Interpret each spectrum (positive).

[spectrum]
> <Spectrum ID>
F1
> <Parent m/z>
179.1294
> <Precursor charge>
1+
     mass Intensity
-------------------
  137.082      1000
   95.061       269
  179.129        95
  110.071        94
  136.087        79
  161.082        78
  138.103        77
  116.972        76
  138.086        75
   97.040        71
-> Likely formula C9H14N4 ([M+H]+, ion C9H15N4+). (p = 0.71). It comes off at 442 s.
Peak formulas, by exact mass: 179.129 C9H15N4+ precursor; 138.103 C7H12N3+; 137.082 C6H9N4+; 136.087 C7H10N3+; 110.071 C5H8N3+; 95.061 C5H7N2+

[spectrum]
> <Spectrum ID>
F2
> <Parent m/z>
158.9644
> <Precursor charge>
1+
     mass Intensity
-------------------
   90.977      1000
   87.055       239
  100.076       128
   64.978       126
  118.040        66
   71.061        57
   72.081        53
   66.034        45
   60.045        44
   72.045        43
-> Reads as inorganic or metal-containing ion. This scan alone may not settle the call. (p = 0.78). It comes off at 415 s.

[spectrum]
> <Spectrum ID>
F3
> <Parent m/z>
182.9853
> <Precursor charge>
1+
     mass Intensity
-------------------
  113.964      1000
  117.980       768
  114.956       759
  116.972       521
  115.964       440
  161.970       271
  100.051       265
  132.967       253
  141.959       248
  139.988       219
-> Reads as inorganic or metal-containing ion. (p = 0.80). It comes off at 446 s.

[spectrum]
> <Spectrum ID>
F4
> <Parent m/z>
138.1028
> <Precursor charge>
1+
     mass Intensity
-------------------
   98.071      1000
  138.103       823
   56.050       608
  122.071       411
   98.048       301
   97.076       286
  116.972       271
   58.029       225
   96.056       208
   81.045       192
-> Likely formula C7H11N3 ([M+H]+, ion C7H12N3+). (p = 0.81). It comes off at 448 s.
Peak formulas, by exact mass: 138.103 C7H12N3+ precursor; 122.071 C6H8N3+; 98.071 C4H8N3+; 97.076 C5H9N2+; 96.056 C4H6N3+; 81.045 C4H5N2+; 56.050 C3H6N+

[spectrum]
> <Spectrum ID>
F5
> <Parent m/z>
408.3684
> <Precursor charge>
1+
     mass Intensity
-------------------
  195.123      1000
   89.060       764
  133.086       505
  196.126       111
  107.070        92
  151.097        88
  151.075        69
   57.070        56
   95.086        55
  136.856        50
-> Likely formula C22H46O5 ([M+NH4]+, ion C22H50NO5+). Likely class: Organooxygen compounds. (p = 0.82). It comes off at 424 s.
Peak formulas, by exact mass: 195.123 C8H19O5+; 151.097 C6H15O4+; 107.070 C4H11O3+; 95.086 C7H11+; 57.070 C4H9+
Ranked candidates for C22H46O5 [M+NH4]+: 0.30 2-[2-[2-(2-tetradecoxyethoxy)ethoxy]ethoxy]ethanol, CCCCCCCCCCCCCCOCCOCCOCCOCCO; 0.03 CCCCCCCCCCCCC(C)OCCOCCOCCOCCO (in silico); 0.67 not listed

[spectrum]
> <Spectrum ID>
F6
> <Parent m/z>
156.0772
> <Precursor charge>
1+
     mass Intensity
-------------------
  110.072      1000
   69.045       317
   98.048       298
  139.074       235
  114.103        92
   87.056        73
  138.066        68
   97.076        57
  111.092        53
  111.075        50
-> [M+H]+ of C6H9N3O2, probably histidine, NC(Cc1c[nH]cn1)C(=O)O. (p = 0.78). It comes off at 440 s.
Peak formulas, by exact mass: 139.074 C6H9N3O+•; 138.066 C6H8N3O+; 110.072 C5H8N3+ histidine immonium; 97.076 C5H9N2+; 87.056 C3H7N2O+; 69.045 C3H5N2+
Ranked candidates for C6H9N3O2 [M+H]+: 0.78 histidine, NC(Cc1c[nH]cn1)C(=O)O; 0.22 not listed

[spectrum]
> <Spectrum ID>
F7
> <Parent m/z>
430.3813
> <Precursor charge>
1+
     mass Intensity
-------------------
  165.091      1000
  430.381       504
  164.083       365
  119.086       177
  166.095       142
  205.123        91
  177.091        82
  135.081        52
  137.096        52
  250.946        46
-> Candidate ion formulas, none certain: C25H53NO2P+ (62% of fragment height). Low-mass fragments fit 165.091 C10H13O2+, 137.096 C9H13O+, 135.081 C9H11O+, 119.086 C9H11+. It comes off at 441 s.

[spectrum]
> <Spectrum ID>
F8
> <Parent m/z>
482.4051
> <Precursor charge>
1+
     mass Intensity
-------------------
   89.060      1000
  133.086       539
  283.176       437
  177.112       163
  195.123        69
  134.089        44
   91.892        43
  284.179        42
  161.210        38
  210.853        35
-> Likely formula C25H52O7 ([M+NH4]+, ion C25H56NO7+). Likely class: Organooxygen compounds. (p = 0.87). It comes off at 417 s.
Peak formulas, by exact mass: 283.176 C12H27O7+; 195.123 C8H19O5+
Ranked candidates for C25H52O7 [M+NH4]+: 0.27 CCCCCCCCCCCCCOCCOCCOCCOCCOCCOCCO; 0.08 CCCCCCCCCCCC(C)OCCOCCOCCOCCOCCOCCO (in silico); 0.65 not listed

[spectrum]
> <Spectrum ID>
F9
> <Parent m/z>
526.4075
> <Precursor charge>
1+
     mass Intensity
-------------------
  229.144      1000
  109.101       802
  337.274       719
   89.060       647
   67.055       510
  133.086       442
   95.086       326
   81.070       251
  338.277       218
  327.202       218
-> Low-mass fragments fit 133.086 C6H13O3+, 109.101 C8H13+, 95.086 C7H11+, 89.060 C4H9O2+, 81.070 C6H9+, 67.055 C5H7+. It comes off at 421 s.

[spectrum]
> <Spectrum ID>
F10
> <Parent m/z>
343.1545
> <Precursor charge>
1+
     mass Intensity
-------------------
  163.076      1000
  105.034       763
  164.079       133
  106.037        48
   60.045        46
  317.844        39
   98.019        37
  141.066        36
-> Tentatively Di(propylene glycol) dibenzoate, CC(COCC(C)OC(=O)c1ccccc1)OC(=O)c1ccccc1 (C20H22O5, [M+H]+). Likely class: Benzene and substituted derivatives. (p = 0.61). It comes off at 434 s.
Peak formulas, by exact mass: 163.076 C10H11O2+; 105.034 C7H5O+
Ranked candidates for C20H22O5 [M+H]+: 0.61 Di(propylene glycol) dibenzoate, CC(COCC(C)OC(=O)c1ccccc1)OC(=O)c1ccccc1; 0.11 2-(2-benzoyloxypropoxy)propyl benzoate, CC(COC(=O)c1ccccc1)OCC(C)OC(=O)c1ccccc1; 0.10 3-(3-benzoyloxypropoxy)propyl benzoate, O=C(OCCCOCCCOC(=O)c1ccccc1)c1ccccc1; 0.09 2-(1-benzoyloxypropan-2-yloxy)propyl benzoate, CC(COC(=O)c1ccccc1)OC(C)COC(=O)c1ccccc1; 0.09 not listed

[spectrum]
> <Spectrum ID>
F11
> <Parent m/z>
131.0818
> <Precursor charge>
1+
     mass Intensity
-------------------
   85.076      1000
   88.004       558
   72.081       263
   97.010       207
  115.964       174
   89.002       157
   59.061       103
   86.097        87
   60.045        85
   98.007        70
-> Likely formula C5H10N2O2 ([M+H]+, ion C5H11N2O2+). (p = 0.89). It comes off at 439 s.
Peak formulas, by exact mass: 85.076 C4H9N2+; 72.081 C4H10N+; 60.045 C2H6NO+; 59.061 C2H7N2+

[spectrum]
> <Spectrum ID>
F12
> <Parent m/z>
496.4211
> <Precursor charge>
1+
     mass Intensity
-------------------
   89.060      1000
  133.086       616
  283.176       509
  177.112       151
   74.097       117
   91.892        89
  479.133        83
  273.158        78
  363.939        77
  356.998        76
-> Likely formula C26H54O7 ([M+NH4]+, ion C26H58NO7+). (p = 0.87). It comes off at 425 s.
Peak formulas, by exact mass: 283.176 C12H27O7+
Ranked candidates for C26H54O7 [M+NH4]+: 0.30 3,6,9,12,15,18-Hexaoxadotriacontan-1-ol, CCCCCCCCCCCCCCOCCOCCOCCOCCOCCOCCO; 0.07 CCCCCCCCCCCCC(C)OCCOCCOCCOCCOCCOCCO (in silico); 0.63 not listed

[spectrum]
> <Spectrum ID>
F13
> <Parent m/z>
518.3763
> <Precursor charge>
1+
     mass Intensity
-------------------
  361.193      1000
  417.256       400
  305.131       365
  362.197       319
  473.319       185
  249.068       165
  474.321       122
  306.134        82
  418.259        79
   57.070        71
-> Candidate ion formulas, none certain: C31H53NO3P+ (57% of fragment height). Losses from the precursor: C2H7N to 473.319. Low-mass fragments fit 57.070 C4H9+. It comes off at 435 s.

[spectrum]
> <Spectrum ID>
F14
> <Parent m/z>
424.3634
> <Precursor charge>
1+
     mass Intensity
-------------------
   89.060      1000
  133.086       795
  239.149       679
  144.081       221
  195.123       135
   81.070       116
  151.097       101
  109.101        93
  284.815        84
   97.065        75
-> Tentatively Laureth-5, CCCCCCCCCCCCOCCOCCOCCOCCOCCO or a related isomer (C22H46O6, [M+NH4]+). Likely class: Organooxygen compounds. (p = 0.66). It comes off at 419 s.
Peak formulas, by exact mass: 239.149 C10H23O6+; 195.123 C8H19O5+; 151.097 C6H15O4+; 109.101 C8H13+; 97.065 C6H9O+; 81.070 C6H9+
Ranked candidates for C22H46O6 [M+NH4]+: 0.66 Laureth-5, CCCCCCCCCCCCOCCOCCOCCOCCOCCO; 0.06 CCCCCCCCCCC(C)OCCOCCOCCOCCOCCO; 0.28 not listed

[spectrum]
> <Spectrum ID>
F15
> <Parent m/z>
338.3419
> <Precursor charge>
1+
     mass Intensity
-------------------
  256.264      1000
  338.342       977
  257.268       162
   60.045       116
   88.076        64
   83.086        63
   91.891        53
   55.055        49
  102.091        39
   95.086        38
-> [M+H]+ of C22H43NO; probably N-cyclohexylhexadecanamide, CCCCCCCCCCCCCCCC(=O)NC1CCCCC1 or a near isomer. (p = 0.73). It comes off at 432 s.
Peak formulas, by exact mass: 338.342 C22H44NO+ precursor; 256.264 C16H34NO+; 88.076 C4H10NO+; 83.086 C6H11+; 60.045 C2H6NO+; 55.055 C4H7+
Ranked candidates for C22H43NO [M+H]+: 0.73 N-cyclohexylhexadecanamide, CCCCCCCCCCCCCCCC(=O)NC1CCCCC1; 0.27 not listed

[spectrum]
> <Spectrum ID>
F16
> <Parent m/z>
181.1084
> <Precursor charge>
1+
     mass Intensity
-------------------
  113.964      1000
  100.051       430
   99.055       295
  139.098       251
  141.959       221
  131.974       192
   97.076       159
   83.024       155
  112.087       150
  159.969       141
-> Ion formula probably C8H13N4O+. This ion alone may not settle the call. (p = 0.72). It comes off at 432 s.
Peak formulas, by exact mass: 139.098 C6H11N4+; 112.087 C5H10N3+; 100.051 C3H6N3O+; 99.055 C4H7N2O+; 97.076 C5H9N2+; 83.024 C3H3N2O+

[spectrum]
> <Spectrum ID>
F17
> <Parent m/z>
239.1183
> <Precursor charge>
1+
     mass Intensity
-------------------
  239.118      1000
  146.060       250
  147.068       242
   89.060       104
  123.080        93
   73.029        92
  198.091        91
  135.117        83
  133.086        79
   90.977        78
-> Ion formula probably C15H15N2O+. This scan alone may not settle the call. (p = 0.81). It comes off at 416 s.
Peak formulas, by exact mass: 239.118 C15H15N2O+ precursor; 198.091 C13H12NO+; 147.068 C9H9NO+•; 146.060 C9H8NO+; 123.080 C8H11O+

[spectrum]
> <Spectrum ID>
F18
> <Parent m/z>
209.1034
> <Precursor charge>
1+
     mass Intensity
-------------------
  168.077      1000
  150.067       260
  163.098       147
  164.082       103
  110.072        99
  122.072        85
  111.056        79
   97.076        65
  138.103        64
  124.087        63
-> Ion formula probably C9H13N4O2+. (p = 0.88). It comes off at 430 s.
Peak formulas, by exact mass: 168.077 C7H10N3O2+; 164.082 C8H10N3O+; 163.098 C8H11N4+; 150.067 C7H8N3O+; 138.103 C7H12N3+; 124.087 C6H10N3+; 122.072 C6H8N3+; 111.056 C5H7N2O+; 110.072 C5H8N3+; 97.076 C5H9N2+

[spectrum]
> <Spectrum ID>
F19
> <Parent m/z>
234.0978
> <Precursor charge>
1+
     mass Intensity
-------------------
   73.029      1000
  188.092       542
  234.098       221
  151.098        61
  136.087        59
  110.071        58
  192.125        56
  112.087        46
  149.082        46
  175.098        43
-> Likely formula C9H15NO6 ([M+H]+, ion C9H16NO6+). Likely class: Carboxylic acids and derivatives. This scan alone may not settle the call. (p = 0.81). It comes off at 429 s.
Peak formulas, by exact mass: 234.098 C9H16NO6+ precursor; 188.092 C8H14NO4+; 73.029 C3H5O2+
Ranked candidates for C9H15NO6 [M+H]+: 0.41 2-[bis(2-formyloxyethyl)amino]ethyl formate, O=COCCN(CCOC=O)CCOC=O; 0.04 3-[bis(2-formyloxyethyl)amino]propanoic acid, O=COCCN(CCOC=O)CCC(=O)O; 0.55 not listed

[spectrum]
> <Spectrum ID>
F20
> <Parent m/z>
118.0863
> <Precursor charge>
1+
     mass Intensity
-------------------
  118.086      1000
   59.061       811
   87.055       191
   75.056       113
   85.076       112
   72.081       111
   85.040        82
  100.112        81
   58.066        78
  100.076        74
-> Composition C5H12NO2+; not identified further. Some main peaks are unassigned, so the spectrum may be mixed. It comes off at 451 s.

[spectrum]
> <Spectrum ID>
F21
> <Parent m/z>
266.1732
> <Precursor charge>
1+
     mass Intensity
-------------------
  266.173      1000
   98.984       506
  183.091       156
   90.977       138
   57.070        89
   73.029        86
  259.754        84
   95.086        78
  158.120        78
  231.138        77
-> Composition C13H25NNaO3+; not identified further. This ion alone may not settle the call. It comes off at 414 s.

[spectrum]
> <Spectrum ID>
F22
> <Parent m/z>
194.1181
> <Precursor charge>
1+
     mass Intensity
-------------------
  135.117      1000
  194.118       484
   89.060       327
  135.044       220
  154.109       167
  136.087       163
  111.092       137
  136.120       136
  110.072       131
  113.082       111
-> Ion formula probably C11H16NO2+. This scan alone may not settle the call. (p = 0.78). It comes off at 419 s.
Peak formulas, by exact mass: 194.118 C11H16NO2+ precursor; 135.117 C10H15+; 135.044 C8H7O2+

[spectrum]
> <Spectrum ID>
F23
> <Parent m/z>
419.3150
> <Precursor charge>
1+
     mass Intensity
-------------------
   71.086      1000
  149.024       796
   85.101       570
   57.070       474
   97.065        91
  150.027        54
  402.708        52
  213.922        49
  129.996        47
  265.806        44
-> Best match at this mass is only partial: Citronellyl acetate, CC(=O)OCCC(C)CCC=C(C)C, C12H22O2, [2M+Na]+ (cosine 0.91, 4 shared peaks). Low-mass fragments fit 97.065 C6H9O+, 85.101 C6H13+, 71.086 C5H11+. It comes off at 445 s.

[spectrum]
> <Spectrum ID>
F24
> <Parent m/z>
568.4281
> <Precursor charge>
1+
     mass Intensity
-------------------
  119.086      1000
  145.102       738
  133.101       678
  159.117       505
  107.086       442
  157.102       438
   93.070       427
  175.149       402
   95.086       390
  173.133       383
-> Ion formula probably C36H59NO2P+. This ion alone may not settle the call. It comes off at 433 s.

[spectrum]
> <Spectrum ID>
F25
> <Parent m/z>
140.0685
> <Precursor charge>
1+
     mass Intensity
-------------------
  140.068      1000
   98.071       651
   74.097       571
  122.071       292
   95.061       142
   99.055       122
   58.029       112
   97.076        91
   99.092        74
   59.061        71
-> Composition C5H11NNaO2+; not identified further. This ion alone may not settle the call. It comes off at 414 s.

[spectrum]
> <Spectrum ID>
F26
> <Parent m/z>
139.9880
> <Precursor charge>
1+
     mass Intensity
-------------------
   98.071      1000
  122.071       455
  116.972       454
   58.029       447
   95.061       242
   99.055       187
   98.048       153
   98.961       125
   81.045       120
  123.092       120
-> Not annotated. It comes off at 444 s.

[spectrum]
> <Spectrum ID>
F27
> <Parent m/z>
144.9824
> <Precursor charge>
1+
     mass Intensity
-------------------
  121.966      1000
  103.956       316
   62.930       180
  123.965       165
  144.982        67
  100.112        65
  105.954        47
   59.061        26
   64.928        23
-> Reads as inorganic or metal-containing ion. (p = 0.80). It comes off at 427 s.

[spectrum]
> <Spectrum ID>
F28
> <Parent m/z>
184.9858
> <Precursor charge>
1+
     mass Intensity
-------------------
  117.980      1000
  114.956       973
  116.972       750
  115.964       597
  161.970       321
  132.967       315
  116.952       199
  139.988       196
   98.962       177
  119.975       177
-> Reads as inorganic or metal-containing ion. This scan alone may not settle the call. (p = 0.78). It comes off at 437 s.

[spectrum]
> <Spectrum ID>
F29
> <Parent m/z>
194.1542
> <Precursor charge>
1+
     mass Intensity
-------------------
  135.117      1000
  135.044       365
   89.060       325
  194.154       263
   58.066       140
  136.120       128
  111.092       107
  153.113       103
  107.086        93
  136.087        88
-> Likely formula C12H19NO ([M+H]+, ion C12H20NO+). This scan alone may not settle the call. (p = 0.79). It comes off at 416 s.
Peak formulas, by exact mass: 194.154 C12H20NO+ precursor; 135.117 C10H15+; 107.086 C8H11+; 58.066 C3H8N+

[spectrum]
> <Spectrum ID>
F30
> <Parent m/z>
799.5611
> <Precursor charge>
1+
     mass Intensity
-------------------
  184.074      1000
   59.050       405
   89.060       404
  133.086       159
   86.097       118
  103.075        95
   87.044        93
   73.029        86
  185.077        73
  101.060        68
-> Ion formula probably C43H80N2O9P+. (p = 0.56). It comes off at 415 s.
Peak formulas, by exact mass: 184.074 C5H15NO4P+; 103.075 C5H11O2+; 101.060 C5H9O2+; 87.044 C4H7O2+; 86.097 C5H12N+; 73.029 C3H5O2+; 59.050 C3H7O+

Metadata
Organism or sample type: Mus musculus
MS platform: Q Exactive
Material: feces
Method: C18 positive mode DDA Q Exactive
Data set: Maternal Infant Mouse Antibiotics
